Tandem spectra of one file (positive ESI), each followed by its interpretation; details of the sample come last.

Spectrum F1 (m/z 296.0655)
m/z=296.0655; int=27; id=C8H20KNO6P+ precursor | m/z=236.9923; int=29; id=C5H11KO6P+ (*CCOP(=O)([O-])OCC(O)CO) | m/z=104.1069; int=100; id=C5H14NO+ choline | m/z=86.0965; int=17; id=C5H12N+
Call: [M+K]+ of C8H20NO6P, probably Glycero-3-phosphocholine, C[N+](C)(C)CCOP(=O)([O-])OCC(O)CO. Likely class: Glycerophospholipids. Confidence 0.87. RT = 15 s.
Possible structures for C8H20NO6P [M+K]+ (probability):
Glycero-3-phosphocholine, C[N+](C)(C)CCOP(=O)([O-])OCC(O)CO, p=0.87
not listed, p=0.13

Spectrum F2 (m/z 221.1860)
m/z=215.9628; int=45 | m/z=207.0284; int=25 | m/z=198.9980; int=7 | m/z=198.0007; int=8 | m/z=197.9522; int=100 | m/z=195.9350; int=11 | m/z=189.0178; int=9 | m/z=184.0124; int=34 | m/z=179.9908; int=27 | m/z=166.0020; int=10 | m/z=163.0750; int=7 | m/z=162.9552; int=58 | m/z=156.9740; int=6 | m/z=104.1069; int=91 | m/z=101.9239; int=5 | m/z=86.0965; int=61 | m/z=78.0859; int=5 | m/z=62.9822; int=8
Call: No confident match or formula. RT = 16 s

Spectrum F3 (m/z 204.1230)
m/z=204.1231; int=32; id=C9H18NO4+ precursor | m/z=145.0495; int=13; id=C6H9O4+ (loss of C3H9N) | m/z=144.1018; int=3 | m/z=129.1385; int=13 | m/z=112.1120; int=14; id=C7H14N+ (loss of C2H4O4) | m/z=85.0285; int=100; id=C4H5O2+ (loss of C5H13NO2) | m/z=60.0812; int=16; id=C3H10N+ (loss of C6H8O4)
Call: Tentatively Acetylcarnitine, CC(=O)OC(CC(=O)O)C[N+](C)(C)C or a related isomer (C9H18NO4, [M]+). Confidence 0.70. RT = 17 s.
Possible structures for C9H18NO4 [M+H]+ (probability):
Acetylcarnitine, CC(=O)OC(CC(=O)O)C[N+](C)(C)C, p=0.30
not listed, p=0.70

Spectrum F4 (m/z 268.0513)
m/z=268.0505; int=71; id=C9H15KN3O2S+ precursor | m/z=244.9740; int=5 | m/z=236.9417; int=5 | m/z=224.0615; int=8; id=C8H15KN3S+ (loss of CO2) | m/z=222.0009; int=23 | m/z=208.0306; int=27; id=C7H11KN3S+ (loss of C2H4O2) | m/z=194.0145; int=10; id=C6H9KN3S+ (loss of C3H6O2) | m/z=180.9832; int=64; id=C5H6KN2OS+ (loss of C4H9NO) | m/z=173.0231; int=6 | m/z=172.9528; int=21 | m/z=170.0747; int=5; id=C7H12N3S+ (loss of C2H3KO2) | m/z=164.9881; int=100; id=C5H6KN2S+ (loss of C4H9NO2) | m/z=156.9383; int=6 | m/z=154.9412; int=5 | m/z=150.0685; int=5; id=C7H13KN+ (loss of C2H2N2O2S) | m/z=136.9308; int=5 | m/z=136.0615; int=11 | m/z=135.0363; int=5 | m/z=134.0321; int=5
Call: [M+K]+ of C9H15N3O2S, probably Ergothioneine, C[N+](C)(C)C(Cc1cnc([S-])[nH]1)C(=O)O. Likely class: Carboxylic acids and derivatives. This ion alone may not settle the call. Confidence 0.72. RT = 17 s

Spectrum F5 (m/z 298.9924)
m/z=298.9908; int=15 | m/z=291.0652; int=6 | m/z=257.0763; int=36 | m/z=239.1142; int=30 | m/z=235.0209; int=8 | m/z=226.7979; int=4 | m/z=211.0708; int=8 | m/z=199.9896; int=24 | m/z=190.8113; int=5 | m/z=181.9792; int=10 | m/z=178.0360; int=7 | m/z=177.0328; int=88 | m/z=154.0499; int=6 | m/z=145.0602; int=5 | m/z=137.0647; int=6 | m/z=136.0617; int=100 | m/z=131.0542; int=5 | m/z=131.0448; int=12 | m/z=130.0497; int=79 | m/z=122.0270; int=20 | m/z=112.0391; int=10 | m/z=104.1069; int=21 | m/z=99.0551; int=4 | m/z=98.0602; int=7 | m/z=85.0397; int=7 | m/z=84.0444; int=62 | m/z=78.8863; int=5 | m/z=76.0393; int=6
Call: Unassigned. RT = 19 s

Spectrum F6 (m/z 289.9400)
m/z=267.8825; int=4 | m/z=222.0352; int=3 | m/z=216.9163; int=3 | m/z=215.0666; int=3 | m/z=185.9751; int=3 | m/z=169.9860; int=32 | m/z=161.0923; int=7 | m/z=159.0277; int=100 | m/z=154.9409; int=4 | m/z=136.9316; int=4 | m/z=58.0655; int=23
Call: Unassigned. RT = 19 s

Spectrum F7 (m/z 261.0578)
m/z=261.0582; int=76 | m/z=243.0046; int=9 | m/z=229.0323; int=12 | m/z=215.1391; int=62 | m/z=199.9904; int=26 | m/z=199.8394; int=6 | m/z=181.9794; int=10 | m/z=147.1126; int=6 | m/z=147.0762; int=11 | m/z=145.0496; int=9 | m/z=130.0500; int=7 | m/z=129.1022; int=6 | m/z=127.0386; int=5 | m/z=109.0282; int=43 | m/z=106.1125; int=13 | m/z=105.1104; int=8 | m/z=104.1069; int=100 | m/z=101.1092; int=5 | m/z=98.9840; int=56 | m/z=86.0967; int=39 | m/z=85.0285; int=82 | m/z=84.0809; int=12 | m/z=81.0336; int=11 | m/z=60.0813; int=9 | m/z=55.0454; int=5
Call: Precursor loses CH4O to 229.0323. RT = 21 s

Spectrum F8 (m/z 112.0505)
m/z=112.0505; int=100; id=C4H6N3O+ precursor | m/z=96.0079; int=9 | m/z=95.0239; int=14; id=C4H3N2O+ (loss of NH3) | m/z=94.0400; int=1; id=C4H4N3+ (loss of H2O) | m/z=88.9685; int=1 | m/z=88.9523; int=1 | m/z=84.0810; int=1 | m/z=72.9374; int=1 | m/z=71.9405; int=1 | m/z=71.9295; int=4 | m/z=70.9581; int=2 | m/z=70.9421; int=2 | m/z=70.0655; int=1 | m/z=70.0290; int=15; id=C3H4NO+ (loss of CH2N2) | m/z=69.0451; int=4; id=C3H5N2+ (loss of HNCO)
Call: [M+H]+ of C4H5N3O, probably Cytosine, N=c1ccnc(O)[nH]1. Confidence 0.73. RT = 21 s.
Possible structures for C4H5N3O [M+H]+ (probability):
Cytosine, N=c1ccnc(O)[nH]1, p=0.73
Isocytosine, Nc1nc(=O)cc[nH]1, p=0.04
not listed, p=0.23

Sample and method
Source: Mus musculus
Instrument: Q Exactive
Sample metadata: extract: methanol-water (1:1); method: C18 reverse phase, positive ESI, Q Exactive; material: vagina; sex: female
Data set: ABX 3D Mouse Plates 17-21
